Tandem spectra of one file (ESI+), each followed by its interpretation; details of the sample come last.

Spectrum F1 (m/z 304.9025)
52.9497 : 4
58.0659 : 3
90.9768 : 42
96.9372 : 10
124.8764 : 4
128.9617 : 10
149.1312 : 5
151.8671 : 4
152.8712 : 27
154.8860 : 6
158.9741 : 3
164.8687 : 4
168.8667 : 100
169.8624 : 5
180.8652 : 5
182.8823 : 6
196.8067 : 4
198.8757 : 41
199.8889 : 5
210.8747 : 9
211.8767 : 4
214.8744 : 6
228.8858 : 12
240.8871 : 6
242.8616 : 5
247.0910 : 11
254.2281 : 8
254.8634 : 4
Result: Reads as inorganic or metal-containing ion.

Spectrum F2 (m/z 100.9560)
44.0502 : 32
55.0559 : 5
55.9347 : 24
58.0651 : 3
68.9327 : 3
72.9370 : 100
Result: Reads as inorganic or metal-containing ion.

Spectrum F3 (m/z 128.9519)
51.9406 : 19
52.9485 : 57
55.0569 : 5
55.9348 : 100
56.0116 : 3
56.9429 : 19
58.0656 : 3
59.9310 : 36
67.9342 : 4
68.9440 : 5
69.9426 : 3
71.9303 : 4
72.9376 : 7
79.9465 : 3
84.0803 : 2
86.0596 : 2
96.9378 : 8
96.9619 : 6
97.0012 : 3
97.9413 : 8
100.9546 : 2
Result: Reads as inorganic or metal-containing ion.

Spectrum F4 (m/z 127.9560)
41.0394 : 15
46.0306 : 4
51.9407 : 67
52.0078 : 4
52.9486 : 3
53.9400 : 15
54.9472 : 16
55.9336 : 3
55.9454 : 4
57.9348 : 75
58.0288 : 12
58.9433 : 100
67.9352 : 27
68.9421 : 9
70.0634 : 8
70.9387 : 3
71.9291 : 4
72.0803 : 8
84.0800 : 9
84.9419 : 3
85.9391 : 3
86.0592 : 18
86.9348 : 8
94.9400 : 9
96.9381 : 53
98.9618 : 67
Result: Reads as inorganic or metal-containing ion.

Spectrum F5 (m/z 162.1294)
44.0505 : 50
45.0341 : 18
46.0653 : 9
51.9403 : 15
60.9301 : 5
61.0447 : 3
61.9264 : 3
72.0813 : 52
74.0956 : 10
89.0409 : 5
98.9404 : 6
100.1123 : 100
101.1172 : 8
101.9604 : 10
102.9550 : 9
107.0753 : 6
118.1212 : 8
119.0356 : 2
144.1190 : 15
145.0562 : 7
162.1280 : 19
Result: Neutral losses: H2O to 144.1190. Low-mass fragments fit 100.1123 C6H14N+, 74.0956 C4H12N+, 46.0653 C2H8N+, 44.0505 C2H6N+. Formula: undetermined. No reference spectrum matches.

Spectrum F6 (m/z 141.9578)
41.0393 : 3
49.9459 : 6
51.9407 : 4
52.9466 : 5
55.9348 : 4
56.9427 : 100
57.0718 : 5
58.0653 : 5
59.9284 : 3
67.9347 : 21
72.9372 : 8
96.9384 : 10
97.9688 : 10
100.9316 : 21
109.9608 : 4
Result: Reads as inorganic or metal-containing ion.

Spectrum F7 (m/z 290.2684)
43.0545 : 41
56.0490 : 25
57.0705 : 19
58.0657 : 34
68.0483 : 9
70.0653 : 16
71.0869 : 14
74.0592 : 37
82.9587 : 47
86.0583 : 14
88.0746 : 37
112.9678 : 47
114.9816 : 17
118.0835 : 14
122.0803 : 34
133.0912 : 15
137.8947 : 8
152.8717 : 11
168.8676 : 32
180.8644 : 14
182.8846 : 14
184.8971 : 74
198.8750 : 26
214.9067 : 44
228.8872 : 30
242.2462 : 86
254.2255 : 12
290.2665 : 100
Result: Best ion formula, uncertain: C16H36NO3+.

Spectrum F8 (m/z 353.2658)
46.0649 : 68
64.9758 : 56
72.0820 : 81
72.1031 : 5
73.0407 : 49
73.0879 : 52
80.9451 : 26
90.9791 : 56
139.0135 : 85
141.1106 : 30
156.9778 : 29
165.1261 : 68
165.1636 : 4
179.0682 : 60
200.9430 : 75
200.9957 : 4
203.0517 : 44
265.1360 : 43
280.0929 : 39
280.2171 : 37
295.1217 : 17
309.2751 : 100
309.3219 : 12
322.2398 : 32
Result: Neutral losses: CO2 to 309.2751. Low-mass fragments fit 73.0407 C2H5N2O+, 46.0649 C2H8N+. Formula: undetermined. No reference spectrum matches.

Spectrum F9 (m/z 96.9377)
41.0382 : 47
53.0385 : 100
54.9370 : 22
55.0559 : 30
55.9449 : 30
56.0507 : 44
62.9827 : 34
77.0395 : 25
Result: Reads as inorganic or metal-containing ion. This scan alone may not settle the call.

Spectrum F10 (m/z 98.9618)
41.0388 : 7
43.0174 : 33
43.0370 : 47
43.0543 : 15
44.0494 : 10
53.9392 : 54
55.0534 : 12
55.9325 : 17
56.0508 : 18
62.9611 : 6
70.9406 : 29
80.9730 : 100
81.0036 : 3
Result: Reads as inorganic or metal-containing ion.

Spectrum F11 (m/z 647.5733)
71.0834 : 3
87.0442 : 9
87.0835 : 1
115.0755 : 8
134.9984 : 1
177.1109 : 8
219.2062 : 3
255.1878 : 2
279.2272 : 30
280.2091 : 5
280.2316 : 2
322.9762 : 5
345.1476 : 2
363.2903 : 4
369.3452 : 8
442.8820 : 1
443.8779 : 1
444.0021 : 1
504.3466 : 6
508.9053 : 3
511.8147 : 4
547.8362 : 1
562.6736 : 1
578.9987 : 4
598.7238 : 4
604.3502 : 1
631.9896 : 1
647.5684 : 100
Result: Low-mass fragments fit 87.0442 C4H7O2+. Ranked ion formulas (unconfirmed): C40H75N2O4+, score 0.10. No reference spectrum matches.

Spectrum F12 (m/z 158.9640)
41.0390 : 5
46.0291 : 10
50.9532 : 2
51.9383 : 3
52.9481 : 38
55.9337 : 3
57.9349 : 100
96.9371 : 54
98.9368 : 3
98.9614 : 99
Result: Reads as inorganic or metal-containing ion.

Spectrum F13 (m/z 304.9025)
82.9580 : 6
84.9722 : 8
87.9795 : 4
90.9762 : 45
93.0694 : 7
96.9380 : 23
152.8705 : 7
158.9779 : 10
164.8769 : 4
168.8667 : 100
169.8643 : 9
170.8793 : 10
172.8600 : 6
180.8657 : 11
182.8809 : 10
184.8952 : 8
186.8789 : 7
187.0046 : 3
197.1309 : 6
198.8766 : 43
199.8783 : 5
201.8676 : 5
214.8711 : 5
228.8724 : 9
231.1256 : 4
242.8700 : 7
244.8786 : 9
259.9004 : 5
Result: Reads as inorganic or metal-containing ion.

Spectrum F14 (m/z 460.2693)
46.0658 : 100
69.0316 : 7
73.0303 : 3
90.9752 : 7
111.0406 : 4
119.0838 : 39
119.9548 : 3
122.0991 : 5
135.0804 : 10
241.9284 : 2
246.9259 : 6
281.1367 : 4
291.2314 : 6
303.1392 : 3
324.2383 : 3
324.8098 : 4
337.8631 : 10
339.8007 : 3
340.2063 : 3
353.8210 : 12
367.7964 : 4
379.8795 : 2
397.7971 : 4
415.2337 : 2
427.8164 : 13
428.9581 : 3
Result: Best ion formula, uncertain: C26H38NO6+.
Peak assignments: 46.0658 C2H8N+ | 135.0804 C9H11O+ | 281.1367 C15H21O5+ (C11H17NO lost) | 291.2314 C19H31O2+ (C7H7NO4 lost)

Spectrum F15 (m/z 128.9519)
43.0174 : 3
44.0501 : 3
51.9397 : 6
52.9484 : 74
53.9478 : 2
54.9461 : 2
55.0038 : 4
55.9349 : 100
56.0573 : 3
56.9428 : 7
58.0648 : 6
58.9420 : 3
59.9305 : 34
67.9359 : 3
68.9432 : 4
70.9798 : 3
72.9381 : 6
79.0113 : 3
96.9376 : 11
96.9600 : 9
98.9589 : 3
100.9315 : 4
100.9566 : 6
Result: Reads as inorganic or metal-containing ion.

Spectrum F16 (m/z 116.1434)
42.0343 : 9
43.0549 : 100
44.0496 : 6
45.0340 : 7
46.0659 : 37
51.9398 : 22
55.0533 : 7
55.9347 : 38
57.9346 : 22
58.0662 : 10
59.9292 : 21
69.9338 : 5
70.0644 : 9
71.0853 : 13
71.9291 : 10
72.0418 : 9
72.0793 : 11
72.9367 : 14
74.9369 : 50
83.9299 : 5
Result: Likely formula C7H17N ([M+H]+, ion C7H18N+). Some main peaks are unassigned, so the spectrum may be mixed.

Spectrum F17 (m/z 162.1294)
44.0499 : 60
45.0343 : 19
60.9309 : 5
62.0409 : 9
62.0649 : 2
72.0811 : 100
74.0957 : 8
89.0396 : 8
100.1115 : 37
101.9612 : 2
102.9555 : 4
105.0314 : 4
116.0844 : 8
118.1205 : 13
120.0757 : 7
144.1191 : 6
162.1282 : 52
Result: Low-mass fragments fit 100.1115 C6H14N+, 89.0396 C7H5+, 74.0957 C4H12N+, 44.0499 C2H6N+. Formula: undetermined. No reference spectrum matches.

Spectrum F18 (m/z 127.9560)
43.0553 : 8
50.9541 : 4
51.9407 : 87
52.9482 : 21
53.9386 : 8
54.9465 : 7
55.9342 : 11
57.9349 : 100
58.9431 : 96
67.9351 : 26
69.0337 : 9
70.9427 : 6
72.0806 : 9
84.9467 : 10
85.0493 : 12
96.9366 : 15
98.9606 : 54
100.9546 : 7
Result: Reads as inorganic or metal-containing ion.

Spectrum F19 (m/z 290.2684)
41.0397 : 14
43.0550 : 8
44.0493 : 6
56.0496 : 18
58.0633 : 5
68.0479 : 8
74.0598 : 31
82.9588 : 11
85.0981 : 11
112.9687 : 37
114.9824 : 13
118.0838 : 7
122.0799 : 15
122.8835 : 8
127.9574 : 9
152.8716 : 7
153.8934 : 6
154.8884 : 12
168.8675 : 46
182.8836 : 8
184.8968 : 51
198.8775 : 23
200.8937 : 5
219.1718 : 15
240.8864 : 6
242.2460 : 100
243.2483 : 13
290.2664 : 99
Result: Best ion formula, uncertain: C16H36NO3+.

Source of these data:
Organism: Homo sapiens
Mass spectrometer: 6545 Q-TOF LC/MS
Project: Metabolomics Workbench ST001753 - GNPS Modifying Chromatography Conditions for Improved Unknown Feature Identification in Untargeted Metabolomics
Keywords: GNPS
